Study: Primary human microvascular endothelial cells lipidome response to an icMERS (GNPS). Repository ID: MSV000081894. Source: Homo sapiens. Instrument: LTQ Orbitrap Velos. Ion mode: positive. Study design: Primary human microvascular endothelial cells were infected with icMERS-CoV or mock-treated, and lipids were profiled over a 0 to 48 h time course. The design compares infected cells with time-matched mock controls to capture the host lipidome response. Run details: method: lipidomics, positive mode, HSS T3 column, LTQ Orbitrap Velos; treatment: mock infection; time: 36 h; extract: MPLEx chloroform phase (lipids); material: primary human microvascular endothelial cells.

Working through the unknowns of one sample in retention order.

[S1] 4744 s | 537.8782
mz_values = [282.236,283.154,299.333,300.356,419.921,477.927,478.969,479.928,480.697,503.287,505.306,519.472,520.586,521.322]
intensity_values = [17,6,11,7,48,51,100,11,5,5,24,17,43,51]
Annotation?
Reads as inorganic or metal-containing ion. A better scan would help confirm this.

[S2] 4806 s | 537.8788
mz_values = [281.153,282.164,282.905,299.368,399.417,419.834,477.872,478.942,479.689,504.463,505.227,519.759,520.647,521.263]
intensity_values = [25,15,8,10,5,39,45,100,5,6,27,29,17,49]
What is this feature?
Reads as inorganic or metal-containing ion. A better scan would help confirm this.

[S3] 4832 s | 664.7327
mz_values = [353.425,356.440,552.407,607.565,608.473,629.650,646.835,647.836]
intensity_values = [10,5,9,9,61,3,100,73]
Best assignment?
Reads as inorganic or metal-containing ion.

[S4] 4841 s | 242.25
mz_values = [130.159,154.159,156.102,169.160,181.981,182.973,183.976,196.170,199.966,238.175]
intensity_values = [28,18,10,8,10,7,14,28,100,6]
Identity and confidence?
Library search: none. No formula scored well. Low-mass fragments fit 169.160 C11H21O+, 130.159 C8H20N+.

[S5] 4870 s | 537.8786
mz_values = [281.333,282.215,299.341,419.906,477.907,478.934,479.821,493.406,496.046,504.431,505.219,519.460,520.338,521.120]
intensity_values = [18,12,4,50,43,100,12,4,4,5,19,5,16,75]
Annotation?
Reads as inorganic or metal-containing ion. A better scan would help confirm this.

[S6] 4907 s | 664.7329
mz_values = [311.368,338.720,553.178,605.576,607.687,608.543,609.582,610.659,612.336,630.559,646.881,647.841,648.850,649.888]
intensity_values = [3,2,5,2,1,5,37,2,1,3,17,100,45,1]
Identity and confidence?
Reads as inorganic or metal-containing ion.

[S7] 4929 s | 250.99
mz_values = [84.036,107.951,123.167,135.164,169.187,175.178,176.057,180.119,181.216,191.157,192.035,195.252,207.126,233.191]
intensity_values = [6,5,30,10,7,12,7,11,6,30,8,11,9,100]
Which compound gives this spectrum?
Reads as inorganic or metal-containing ion. A better scan would help confirm this.

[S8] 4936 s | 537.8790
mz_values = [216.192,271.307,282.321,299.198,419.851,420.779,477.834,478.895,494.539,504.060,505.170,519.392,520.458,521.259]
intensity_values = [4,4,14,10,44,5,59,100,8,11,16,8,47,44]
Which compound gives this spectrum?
Reads as inorganic or metal-containing ion. A better scan would help confirm this.

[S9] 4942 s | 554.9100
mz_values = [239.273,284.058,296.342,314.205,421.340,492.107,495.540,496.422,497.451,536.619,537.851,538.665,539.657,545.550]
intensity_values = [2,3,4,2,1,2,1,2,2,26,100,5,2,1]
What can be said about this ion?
Reads as inorganic or metal-containing ion.

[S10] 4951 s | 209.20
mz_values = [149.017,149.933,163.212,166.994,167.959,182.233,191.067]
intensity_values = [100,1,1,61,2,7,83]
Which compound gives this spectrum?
Reads as siloxane background ion. A better scan would help confirm this.

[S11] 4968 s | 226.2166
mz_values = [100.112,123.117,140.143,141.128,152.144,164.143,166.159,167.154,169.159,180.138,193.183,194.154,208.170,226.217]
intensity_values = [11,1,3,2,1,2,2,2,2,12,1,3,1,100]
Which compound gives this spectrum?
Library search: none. No formula scored well. Low-mass fragments fit 167.154 C10H19N2+, 166.159 C11H20N+, 152.144 C10H18N+, 141.128 C9H17O+, 140.143 C9H18N+, 123.117 C9H15+, 100.112 C6H14N+.

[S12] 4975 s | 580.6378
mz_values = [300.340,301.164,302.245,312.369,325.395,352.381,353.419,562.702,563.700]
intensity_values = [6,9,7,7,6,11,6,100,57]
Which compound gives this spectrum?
Reads as inorganic or metal-containing ion.

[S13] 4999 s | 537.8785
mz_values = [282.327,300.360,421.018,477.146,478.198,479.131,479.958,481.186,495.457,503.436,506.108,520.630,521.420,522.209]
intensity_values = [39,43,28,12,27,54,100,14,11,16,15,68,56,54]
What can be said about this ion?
Reads as inorganic or metal-containing ion. A better scan would help confirm this.

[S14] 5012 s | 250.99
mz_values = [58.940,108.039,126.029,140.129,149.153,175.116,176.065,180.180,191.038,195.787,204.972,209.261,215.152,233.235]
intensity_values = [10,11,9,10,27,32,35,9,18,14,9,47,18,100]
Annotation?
Reads as inorganic or metal-containing ion. A better scan would help confirm this.

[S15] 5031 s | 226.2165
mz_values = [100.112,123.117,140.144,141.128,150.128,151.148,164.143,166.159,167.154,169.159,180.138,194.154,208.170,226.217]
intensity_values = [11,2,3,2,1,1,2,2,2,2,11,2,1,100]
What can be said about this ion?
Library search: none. No formula scored well. Low-mass fragments fit 169.159 C11H21O+, 167.154 C10H19N2+, 166.159 C11H20N+, 151.148 C11H19+, 141.128 C9H17O+, 140.144 C9H18N+, 123.117 C9H15+, 100.112 C6H14N+.

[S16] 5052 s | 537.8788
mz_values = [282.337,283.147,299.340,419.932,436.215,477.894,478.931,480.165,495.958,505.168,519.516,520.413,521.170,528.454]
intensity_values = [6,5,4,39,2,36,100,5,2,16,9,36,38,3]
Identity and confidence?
Reads as inorganic or metal-containing ion. A better scan would help confirm this.

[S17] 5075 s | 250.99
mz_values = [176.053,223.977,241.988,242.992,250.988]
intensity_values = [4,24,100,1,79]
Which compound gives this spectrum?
Reads as inorganic or metal-containing ion. A better scan would help confirm this.

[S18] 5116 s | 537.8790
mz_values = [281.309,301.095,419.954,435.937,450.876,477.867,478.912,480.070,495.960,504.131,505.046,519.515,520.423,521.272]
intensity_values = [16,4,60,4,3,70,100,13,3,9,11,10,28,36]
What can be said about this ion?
Reads as inorganic or metal-containing ion. A better scan would help confirm this.

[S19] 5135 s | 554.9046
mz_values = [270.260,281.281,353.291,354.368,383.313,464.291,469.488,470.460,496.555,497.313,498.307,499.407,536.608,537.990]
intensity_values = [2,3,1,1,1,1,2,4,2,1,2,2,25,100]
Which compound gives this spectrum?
Reads as inorganic or metal-containing ion. A better scan would help confirm this.

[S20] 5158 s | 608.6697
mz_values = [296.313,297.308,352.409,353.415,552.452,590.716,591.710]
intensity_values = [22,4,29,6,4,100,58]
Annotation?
Reads as inorganic or metal-containing ion. A better scan would help confirm this.

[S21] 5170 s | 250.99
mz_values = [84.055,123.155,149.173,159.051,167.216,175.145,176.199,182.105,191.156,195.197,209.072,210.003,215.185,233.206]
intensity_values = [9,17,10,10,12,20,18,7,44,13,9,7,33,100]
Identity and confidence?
Reads as inorganic or metal-containing ion. A better scan would help confirm this.

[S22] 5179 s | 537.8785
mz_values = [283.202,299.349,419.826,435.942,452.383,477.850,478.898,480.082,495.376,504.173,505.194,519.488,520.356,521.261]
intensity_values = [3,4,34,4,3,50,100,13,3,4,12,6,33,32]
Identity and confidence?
Reads as inorganic or metal-containing ion. A better scan would help confirm this.

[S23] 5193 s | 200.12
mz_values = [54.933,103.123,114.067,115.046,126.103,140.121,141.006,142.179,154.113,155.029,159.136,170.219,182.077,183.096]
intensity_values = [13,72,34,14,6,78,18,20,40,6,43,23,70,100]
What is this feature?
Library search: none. No formula scored well. Low-mass fragments fit 126.103 C6H12N3+.

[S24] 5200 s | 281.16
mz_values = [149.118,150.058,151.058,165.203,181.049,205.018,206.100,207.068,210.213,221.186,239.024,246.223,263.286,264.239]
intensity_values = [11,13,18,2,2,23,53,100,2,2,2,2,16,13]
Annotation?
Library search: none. No formula scored well. Low-mass fragments fit 149.118 C7H17O3+.

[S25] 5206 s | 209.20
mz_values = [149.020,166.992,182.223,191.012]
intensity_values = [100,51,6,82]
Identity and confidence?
Reads as siloxane background ion. A better scan would help confirm this.

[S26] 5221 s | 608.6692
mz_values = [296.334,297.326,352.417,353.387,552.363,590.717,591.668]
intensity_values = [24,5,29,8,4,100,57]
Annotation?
Reads as inorganic or metal-containing ion.

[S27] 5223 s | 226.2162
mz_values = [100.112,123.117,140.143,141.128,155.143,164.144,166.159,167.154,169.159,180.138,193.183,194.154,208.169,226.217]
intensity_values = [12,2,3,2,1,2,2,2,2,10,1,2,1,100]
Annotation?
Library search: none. No formula scored well. Low-mass fragments fit 167.154 C10H19N2+, 166.159 C11H20N+, 140.143 C9H18N+, 123.117 C9H15+, 100.112 C6H14N+.

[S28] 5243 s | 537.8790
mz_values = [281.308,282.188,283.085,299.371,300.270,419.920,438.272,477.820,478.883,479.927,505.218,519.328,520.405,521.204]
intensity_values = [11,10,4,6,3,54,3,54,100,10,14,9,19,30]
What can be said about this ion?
Reads as inorganic or metal-containing ion. A better scan would help confirm this.

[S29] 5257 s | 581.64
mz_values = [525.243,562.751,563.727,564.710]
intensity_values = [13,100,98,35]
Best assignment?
Reads as inorganic or metal-containing ion.
